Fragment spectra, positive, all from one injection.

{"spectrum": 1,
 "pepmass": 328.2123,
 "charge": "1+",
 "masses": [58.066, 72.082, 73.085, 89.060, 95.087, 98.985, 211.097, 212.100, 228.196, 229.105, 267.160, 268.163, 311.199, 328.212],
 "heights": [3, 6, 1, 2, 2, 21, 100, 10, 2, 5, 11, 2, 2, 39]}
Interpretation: Ion formula probably C17H30NO5+. This spectrum alone may not be enough to confirm it. Confidence 0.60. It comes off at 3.4 min.
Assigned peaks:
328.212: precursor
267.160: C15H23O4+ (loss of C2H7NO)
211.097: C11H15O4+

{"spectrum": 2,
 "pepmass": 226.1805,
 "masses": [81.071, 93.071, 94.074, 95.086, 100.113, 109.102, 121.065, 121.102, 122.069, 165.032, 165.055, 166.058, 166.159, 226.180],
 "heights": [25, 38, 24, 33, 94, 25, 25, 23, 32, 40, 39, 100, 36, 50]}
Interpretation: Ion formula C13H24NO2+; adduct and structure open. This scan alone may not settle the call. Confidence 0.98. It comes off at 3.4 min.
Assigned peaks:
226.180: precursor
166.159: C11H20N+ (loss of C2H4O2)
121.102: C9H13+
121.065: C8H9O+
109.102: C8H13+
100.113: C6H14N+
95.086: C7H11+
93.071: C7H9+
81.071: C6H9+
Candidates, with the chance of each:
13-amino-13-oxotridecanoic acid, NC(=O)CCCCCCCCCCCC(=O)O as [M+H-H2O]+ (in silico) (0.08)
azacyclotetradecane-2,14-dione, O=C1CCCCCCCCCCCC(=O)N1 as [M+H]+ (0.03)
12-(methylamino)-12-oxododecanoic acid, CNC(=O)CCCCCCCCCCC(=O)O as [M+H-H2O]+ (0.03)
none of these (0.86)

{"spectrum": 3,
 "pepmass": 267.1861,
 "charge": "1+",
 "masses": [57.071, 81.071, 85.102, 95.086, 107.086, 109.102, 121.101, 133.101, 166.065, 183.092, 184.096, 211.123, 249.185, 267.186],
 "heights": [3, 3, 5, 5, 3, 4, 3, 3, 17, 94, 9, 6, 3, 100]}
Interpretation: Likely formula C18H22N2 ([M+H]+, ion C18H23N2+). This scan alone may not settle the call. Confidence 0.71. It comes off at 3.4 min.
Assigned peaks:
267.186: precursor
211.123: C14H15N2+ (loss of C4H8)
183.092: C12H11N2+ (loss of C6H12)
166.065: C12H8N+
95.086: C7H11+
85.102: C6H13+
Candidates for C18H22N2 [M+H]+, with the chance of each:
CC(C)CC(C)N=C1C=CC(=Nc2ccccc2)C=C1 (0.10)
none of these (0.90)

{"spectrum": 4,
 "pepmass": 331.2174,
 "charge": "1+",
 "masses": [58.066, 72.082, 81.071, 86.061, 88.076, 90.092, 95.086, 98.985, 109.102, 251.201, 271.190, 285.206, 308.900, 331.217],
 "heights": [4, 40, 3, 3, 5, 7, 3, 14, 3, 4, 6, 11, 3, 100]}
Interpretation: Small ions: 109.102 C8H13+, 95.086 C7H11+, 90.092 C4H12NO+, 88.076 C4H10NO+, 86.061 C4H8NO+, 81.071 C6H9+, 72.082 C4H10N+, 58.066 C3H8N+. It comes off at 3.4 min.

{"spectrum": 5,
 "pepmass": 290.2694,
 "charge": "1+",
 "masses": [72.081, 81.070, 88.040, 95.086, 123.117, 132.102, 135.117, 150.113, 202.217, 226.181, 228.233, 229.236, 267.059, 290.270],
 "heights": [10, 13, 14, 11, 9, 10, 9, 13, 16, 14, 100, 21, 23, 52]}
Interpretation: Ion formula probably C16H36NO3+. Confidence 0.84. It comes off at 3.4 min.
Assigned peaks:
290.270: precursor
228.233: C14H30NO+ (loss of C2H6O2)
202.217: C12H28NO+ (loss of C4H8O2)
150.113: C6H16NO3+
135.117: C10H15+
132.102: C6H14NO2+
123.117: C9H15+
95.086: C7H11+
88.040: C3H6NO2+
81.070: C6H9+
72.081: C4H10N+

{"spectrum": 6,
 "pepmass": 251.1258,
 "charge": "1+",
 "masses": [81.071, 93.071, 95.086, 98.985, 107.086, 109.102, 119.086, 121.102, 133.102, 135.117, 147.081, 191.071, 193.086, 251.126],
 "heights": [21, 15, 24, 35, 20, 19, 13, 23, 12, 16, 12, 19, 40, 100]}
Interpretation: Ion formula probably C12H20NaO4+. This spectrum alone may not be enough to confirm it. Confidence 0.62. It comes off at 3.4 min.
Assigned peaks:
251.126: precursor
147.081: C10H11O+
135.117: C10H15+
133.102: C10H13+
121.102: C9H13+
119.086: C9H11+
109.102: C8H13+
107.086: C8H11+
95.086: C7H11+
93.071: C7H9+
81.071: C6H9+

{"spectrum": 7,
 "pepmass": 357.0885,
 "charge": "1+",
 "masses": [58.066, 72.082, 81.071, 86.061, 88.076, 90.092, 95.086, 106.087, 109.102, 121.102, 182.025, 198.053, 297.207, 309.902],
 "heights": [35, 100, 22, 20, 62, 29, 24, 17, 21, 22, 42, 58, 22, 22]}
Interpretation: [M+Na]+ of C16H18N2O4S; probably Penicillin G, CC1(C)SC2C(NC(=O)Cc3ccccc3)C(=O)N2C1C(=O)O or a near isomer. Likely class: Peptidomimetics. This ion alone may not settle the call. Confidence 0.83. It comes off at 3.4 min.
Assigned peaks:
198.053: C10H9NNaO2+
121.102: C9H13+
109.102: C8H13+
106.087: C4H12NO2+
95.086: C7H11+
90.092: C4H12NO+
88.076: C4H10NO+
86.061: C4H8NO+
81.071: C6H9+
72.082: C4H10N+
58.066: C3H8N+

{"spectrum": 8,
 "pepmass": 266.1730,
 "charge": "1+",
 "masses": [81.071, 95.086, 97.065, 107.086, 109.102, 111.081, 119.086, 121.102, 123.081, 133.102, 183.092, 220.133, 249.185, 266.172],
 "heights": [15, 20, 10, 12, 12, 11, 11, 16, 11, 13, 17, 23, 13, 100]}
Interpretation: Small ions: 111.081 C7H11O+, 109.102 C8H13+, 97.065 C6H9O+, 95.086 C7H11+, 81.071 C6H9+. It comes off at 3.5 min.

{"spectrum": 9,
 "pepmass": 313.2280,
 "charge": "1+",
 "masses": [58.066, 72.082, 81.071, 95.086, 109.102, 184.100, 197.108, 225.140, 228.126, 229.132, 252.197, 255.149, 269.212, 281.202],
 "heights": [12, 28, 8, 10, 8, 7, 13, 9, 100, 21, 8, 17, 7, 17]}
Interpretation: Ion formula probably C20H29N2O+. Confidence 0.53. It comes off at 3.5 min.
Assigned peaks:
281.202: C19H25N2+ (loss of CH4O)
228.126: C14H16N2O+•
225.140: C15H17N2+ (loss of C5H12O)
197.108: C13H13N2+
109.102: C8H13+
95.086: C7H11+
81.071: C6H9+
72.082: C4H10N+
58.066: C3H8N+

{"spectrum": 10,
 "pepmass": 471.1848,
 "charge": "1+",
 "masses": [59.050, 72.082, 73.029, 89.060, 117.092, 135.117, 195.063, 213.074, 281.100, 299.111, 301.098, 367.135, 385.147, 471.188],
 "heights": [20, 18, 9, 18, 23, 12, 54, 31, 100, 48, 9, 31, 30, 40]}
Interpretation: Ion formula probably C20H32NaO11+. Confidence 0.55. It comes off at 3.5 min.
Assigned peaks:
471.188: precursor
299.111: C12H20NaO7+
281.100: C12H18NaO6+
213.074: C8H14NaO5+
195.063: C8H12NaO4+
135.117: C10H15+
117.092: C6H13O2+
89.060: C4H9O2+
73.029: C3H5O2+
59.050: C3H7O+
Candidates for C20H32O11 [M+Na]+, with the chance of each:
CC(O)CC(=O)OC(C)CC(=O)OC(C)CC(=O)OC(C)CC(=O)OC(C)CC(=O)O (0.22)
none of these (0.78)

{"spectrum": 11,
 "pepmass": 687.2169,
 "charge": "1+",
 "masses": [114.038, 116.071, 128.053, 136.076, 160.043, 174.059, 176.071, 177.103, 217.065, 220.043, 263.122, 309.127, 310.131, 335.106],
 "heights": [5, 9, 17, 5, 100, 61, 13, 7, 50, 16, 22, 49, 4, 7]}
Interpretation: [M+H]+ of C32H38N4O9S2; a weak lead is CC1(C)SC(C(NC(=O)Cc2ccccc2)C(=O)N2C(C(NC(=O)Cc3ccccc3)C(=O)O)SC(C)(C)C2C(=O)O)NC1C(=O)O or something close to it. Confidence 0.67. It comes off at 3.5 min.
Assigned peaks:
335.106: C8H23N4O6S2+
263.122: C14H19N2OS+
177.103: C10H13N2O+
176.071: C10H10NO2+
174.059: C7H12NO2S+
160.043: C6H10NO2S+
136.076: C8H10NO+
128.053: C6H10NS+
116.071: C5H10NO2+
114.038: C5H8NS+
Candidates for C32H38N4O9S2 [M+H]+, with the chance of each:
CC1(C)SC(C(NC(=O)Cc2ccccc2)C(=O)N2C(C(NC(=O)Cc3ccccc3)C(=O)O)SC(C)(C)C2C(=O)O)NC1C(=O)O (0.67)
none of these (0.33)

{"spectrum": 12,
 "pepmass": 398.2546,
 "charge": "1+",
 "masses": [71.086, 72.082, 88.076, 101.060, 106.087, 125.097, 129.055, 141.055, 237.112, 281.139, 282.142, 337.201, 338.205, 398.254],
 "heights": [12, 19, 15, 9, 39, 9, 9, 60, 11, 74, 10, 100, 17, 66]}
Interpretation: Ion formula probably C21H36NO6+. This scan alone may not settle the call. Confidence 0.71. It comes off at 3.5 min.
Assigned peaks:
398.254: precursor
337.201: C19H29O5+ (loss of C2H7NO)
281.139: C15H21O5+
141.055: C7H9O3+
129.055: C6H9O3+
125.097: C8H13O+
106.087: C4H12NO2+
101.060: C5H9O2+
88.076: C4H10NO+
72.082: C4H10N+
71.086: C5H11+

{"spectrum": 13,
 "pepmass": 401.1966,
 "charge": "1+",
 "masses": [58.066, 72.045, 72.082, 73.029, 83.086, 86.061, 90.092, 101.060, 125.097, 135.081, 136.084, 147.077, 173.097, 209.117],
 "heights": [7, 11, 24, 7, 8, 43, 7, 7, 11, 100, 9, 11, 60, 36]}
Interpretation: Likely formula C23H28O6 ([M+H]+, ion C23H29O6+). Confidence 0.70. It comes off at 3.6 min.
Assigned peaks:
209.117: C12H17O3+
173.097: C12H13O+
135.081: C9H11O+
125.097: C8H13O+
101.060: C5H9O2+
83.086: C6H11+
73.029: C3H5O2+

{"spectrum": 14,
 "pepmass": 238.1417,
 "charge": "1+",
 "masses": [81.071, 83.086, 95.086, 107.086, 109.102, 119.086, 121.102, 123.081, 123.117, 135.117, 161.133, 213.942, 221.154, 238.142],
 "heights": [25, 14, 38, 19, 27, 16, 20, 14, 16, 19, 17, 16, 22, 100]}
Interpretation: Likely Ethyl 3-(N-butylacetamido)propionate, CCCCN(CCC(=O)OCC)C(C)=O (C11H21NO3, [M+Na]+). Likely class: Carboxylic acids and derivatives. This ion alone may not settle the call. Confidence 0.81. It comes off at 3.6 min.
Assigned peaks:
238.142: precursor
135.117: C10H15+
123.117: C9H15+
123.081: C8H11O+
121.102: C9H13+
119.086: C9H11+
109.102: C8H13+
107.086: C8H11+
95.086: C7H11+
83.086: C6H11+
81.071: C6H9+

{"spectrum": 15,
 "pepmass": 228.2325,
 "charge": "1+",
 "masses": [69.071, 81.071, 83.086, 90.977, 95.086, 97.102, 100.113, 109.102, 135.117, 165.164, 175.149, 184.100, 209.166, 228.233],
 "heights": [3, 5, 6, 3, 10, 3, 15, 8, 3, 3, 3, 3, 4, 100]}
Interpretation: Ion formula probably C14H30NO+. Confidence 0.84. It comes off at 3.6 min.
Assigned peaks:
228.233: precursor
165.164: C12H21+ (loss of C2H9NO)
109.102: C8H13+
100.113: C6H14N+
97.102: C7H13+
95.086: C7H11+
83.086: C6H11+
81.071: C6H9+
69.071: C5H9+
Candidates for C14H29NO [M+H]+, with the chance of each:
Tetradecanamide, CCCCCCCCCCCCCC(N)=O (0.26)
none of these (0.74)

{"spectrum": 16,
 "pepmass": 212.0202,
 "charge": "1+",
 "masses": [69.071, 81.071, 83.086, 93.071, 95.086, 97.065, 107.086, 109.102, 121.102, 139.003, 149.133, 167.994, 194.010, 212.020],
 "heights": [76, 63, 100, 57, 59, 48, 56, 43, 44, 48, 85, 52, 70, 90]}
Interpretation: Ion formula probably C9H10NOS2+. This spectrum alone may not be enough to confirm it. Much of the strong signal is not assigned to this ion. It comes off at 3.6 min.

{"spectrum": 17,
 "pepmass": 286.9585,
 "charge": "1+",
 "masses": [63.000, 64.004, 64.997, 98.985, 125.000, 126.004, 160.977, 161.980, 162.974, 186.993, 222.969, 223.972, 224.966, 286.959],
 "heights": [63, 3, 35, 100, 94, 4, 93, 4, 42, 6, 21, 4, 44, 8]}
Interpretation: Likely Tris(2-chloroethyl) phosphate, O=P(OCCCl)(OCCCl)OCCCl (C6H12Cl3O4P, [M+H]+). Likely class: Organic phosphoric acids and derivatives. The selected precursor is its M+2 isotope peak. Confidence 0.82. It comes off at 3.6 min.

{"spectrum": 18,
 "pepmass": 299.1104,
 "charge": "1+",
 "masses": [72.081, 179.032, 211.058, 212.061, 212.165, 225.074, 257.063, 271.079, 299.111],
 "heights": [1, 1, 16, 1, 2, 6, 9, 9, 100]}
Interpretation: Likely Triethyl citrate, CCOC(=O)CC(O)(CC(=O)OCC)C(=O)OCC (C12H20O7, [M+Na]+). Confidence 0.89. It comes off at 3.6 min.
Assigned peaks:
299.111: precursor
271.079: C10H16NaO7+ (loss of C2H4)
225.074: C9H14NaO5+ (loss of C3H6O2)
211.058: C8H12NaO5+ (loss of C4H8O2)
179.032: C7H8NaO4+
Candidates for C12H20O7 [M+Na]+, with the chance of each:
Triethyl citrate, CCOC(=O)CC(O)(CC(=O)OCC)C(=O)OCC (0.89)
none of these (0.11)

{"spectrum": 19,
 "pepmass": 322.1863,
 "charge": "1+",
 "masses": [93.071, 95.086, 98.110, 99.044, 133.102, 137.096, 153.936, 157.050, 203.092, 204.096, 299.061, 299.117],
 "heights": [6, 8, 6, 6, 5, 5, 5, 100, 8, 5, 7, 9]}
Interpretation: Ion formula probably C14H28NO7+. Confidence 0.50. It comes off at 3.6 min.
Assigned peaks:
203.092: C9H15O5+
157.050: C7H9O4+
137.096: C9H13O+
133.102: C10H13+
99.044: C5H7O2+
95.086: C7H11+
93.071: C7H9+

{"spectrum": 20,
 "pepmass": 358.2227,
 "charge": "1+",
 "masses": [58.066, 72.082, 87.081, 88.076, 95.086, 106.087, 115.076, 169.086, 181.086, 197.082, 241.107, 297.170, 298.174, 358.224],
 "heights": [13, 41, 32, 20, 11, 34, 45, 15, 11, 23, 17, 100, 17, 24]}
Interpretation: Ion formula probably C18H32NO6+. Confidence 0.54. It comes off at 3.6 min.
Assigned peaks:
358.224: precursor
297.170: C16H25O5+ (loss of C2H7NO)
241.107: C12H17O5+
197.082: C10H13O4+
181.086: C10H13O3+
169.086: C9H13O3+
115.076: C6H11O2+
106.087: C4H12NO2+
95.086: C7H11+
88.076: C4H10NO+
87.081: C5H11O+
72.082: C4H10N+
58.066: C3H8N+

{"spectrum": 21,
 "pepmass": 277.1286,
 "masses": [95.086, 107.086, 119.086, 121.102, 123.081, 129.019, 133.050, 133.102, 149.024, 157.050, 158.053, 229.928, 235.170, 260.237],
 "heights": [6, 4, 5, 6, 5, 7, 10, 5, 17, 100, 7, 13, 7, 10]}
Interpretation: Tentatively Triethyl citrate, CCOC(=O)CC(O)(CC(=O)OCC)C(=O)OCC (C12H20O7, [M+H]+). Confidence 0.59. It comes off at 3.6 min.
Assigned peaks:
157.050: C7H9O4+
149.024: C8H5O3+
133.102: C10H13+
133.050: C5H9O4+
129.019: C5H5O4+
123.081: C8H11O+
121.102: C9H13+
119.086: C9H11+
107.086: C8H11+
95.086: C7H11+
Candidates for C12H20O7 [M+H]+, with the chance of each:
Triethyl citrate, CCOC(=O)CC(O)(CC(=O)OCC)C(=O)OCC (0.59)
diethyl 3-hydroxy-3-(2-methoxyacetyl)pentanedioate, CCOC(=O)CC(O)(CC(=O)OCC)C(=O)COC (0.04)
none of these (0.37)

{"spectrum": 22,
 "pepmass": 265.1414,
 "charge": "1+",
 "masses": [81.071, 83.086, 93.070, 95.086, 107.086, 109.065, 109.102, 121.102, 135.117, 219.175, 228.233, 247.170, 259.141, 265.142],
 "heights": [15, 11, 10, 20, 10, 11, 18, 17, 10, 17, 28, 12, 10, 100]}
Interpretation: Likely formula C13H22O4 ([M+Na]+, ion C13H22NaO4+). This ion alone may not settle the call. Confidence 0.88. It comes off at 3.6 min.
Assigned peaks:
265.142: precursor
135.117: C10H15+
121.102: C9H13+
109.102: C8H13+
109.065: C7H9O+
107.086: C8H11+
95.086: C7H11+
93.070: C7H9+
83.086: C6H11+
81.071: C6H9+

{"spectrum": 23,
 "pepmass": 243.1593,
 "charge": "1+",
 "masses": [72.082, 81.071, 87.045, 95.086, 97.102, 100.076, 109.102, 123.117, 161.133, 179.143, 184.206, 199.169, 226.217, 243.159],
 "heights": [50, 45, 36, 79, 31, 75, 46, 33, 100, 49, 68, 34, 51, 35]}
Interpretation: Tentatively the lipid FA 13:2;O2 (C13H22O4, [M+H]+). Confidence 0.50. It comes off at 3.6 min.
Assigned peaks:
243.159: precursor
199.169: C12H23O2+ (loss of CO2)
179.143: C12H19O+ (loss of CH2O2 + H2O)
161.133: C12H17+ (loss of CH6O4)
123.117: C9H15+
109.102: C8H13+
97.102: C7H13+
95.086: C7H11+
87.045: C4H7O2+
81.071: C6H9+

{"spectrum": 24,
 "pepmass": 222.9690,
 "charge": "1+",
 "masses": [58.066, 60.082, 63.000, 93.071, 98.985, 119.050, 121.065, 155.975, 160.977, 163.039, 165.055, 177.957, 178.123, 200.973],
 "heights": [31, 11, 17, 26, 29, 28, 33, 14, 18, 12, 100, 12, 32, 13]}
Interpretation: Ion formula C4H10Cl2O4P+; adduct and structure open. This scan alone may not settle the call. Much of the strong signal is not assigned to this ion. It comes off at 3.6 min.

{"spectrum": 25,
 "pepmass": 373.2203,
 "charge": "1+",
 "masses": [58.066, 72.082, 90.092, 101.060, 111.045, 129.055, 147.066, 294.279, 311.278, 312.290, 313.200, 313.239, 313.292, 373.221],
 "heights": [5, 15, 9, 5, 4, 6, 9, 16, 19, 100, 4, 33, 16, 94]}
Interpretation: Small ions: 129.055 C6H9O3+, 90.092 C4H12NO+, 72.082 C4H10N+, 58.066 C3H8N+. It comes off at 3.6 min.

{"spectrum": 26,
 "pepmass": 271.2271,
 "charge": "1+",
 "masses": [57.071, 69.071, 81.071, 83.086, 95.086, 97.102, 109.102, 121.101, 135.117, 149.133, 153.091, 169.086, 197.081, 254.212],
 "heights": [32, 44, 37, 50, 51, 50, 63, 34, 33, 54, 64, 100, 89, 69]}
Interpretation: Likely formula C16H30O3 ([M+H]+, ion C16H31O3+). Confidence 0.81. It comes off at 3.6 min.
Assigned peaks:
149.133: C11H17+
135.117: C10H15+
121.101: C9H13+
109.102: C8H13+
97.102: C7H13+
95.086: C7H11+
83.086: C6H11+
81.071: C6H9+
69.071: C5H9+
57.071: C4H9+

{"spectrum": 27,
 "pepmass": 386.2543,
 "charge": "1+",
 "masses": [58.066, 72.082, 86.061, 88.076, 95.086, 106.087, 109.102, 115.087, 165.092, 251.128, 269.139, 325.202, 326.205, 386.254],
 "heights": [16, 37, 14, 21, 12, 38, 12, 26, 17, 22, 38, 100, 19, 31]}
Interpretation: Ion formula probably C20H36NO6+. Confidence 0.53. It comes off at 3.6 min.
Assigned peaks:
386.254: precursor
325.202: C18H29O5+ (loss of C2H7NO)
269.139: C14H21O5+
165.092: C10H13O2+
109.102: C8H13+
106.087: C4H12NO2+
95.086: C7H11+
88.076: C4H10NO+
86.061: C4H8NO+
72.082: C4H10N+
58.066: C3H8N+

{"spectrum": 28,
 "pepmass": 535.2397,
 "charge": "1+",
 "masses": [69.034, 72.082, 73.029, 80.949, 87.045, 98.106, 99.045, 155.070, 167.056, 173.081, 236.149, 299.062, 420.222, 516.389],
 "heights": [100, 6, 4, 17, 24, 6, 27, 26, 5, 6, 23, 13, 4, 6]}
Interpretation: Tentatively CC(O)CC(=O)OC(C)CC(=O)OC(C)CC(=O)OC(C)CC(=O)OC(C)CC(=O)OC(C)CC(=O)O (C24H38O13, [M+H]+). Confidence 0.69. It comes off at 3.7 min.
Assigned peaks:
299.062: C9H15O11+
173.081: C8H13O4+
167.056: C5H11O6+
155.070: C8H11O3+
99.045: C5H7O2+
87.045: C4H7O2+
73.029: C3H5O2+
69.034: C4H5O+
Candidates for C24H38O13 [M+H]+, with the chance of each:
CC(O)CC(=O)OC(C)CC(=O)OC(C)CC(=O)OC(C)CC(=O)OC(C)CC(=O)OC(C)CC(=O)O (0.69)
none of these (0.31)

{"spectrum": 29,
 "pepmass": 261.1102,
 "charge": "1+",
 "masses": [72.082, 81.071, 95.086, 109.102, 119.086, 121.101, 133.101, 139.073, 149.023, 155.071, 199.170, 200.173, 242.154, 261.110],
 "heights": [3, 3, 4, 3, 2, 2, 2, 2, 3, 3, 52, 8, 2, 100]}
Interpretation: Ion formula probably C13H18NaO4+. This spectrum alone may not be enough to confirm it. It comes off at 3.7 min.

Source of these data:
Source: Mus musculus
Acquired on: Q Exactive Plus
Material: cells
Treatment: imidacloprid
Strain: Neuro-2a
Data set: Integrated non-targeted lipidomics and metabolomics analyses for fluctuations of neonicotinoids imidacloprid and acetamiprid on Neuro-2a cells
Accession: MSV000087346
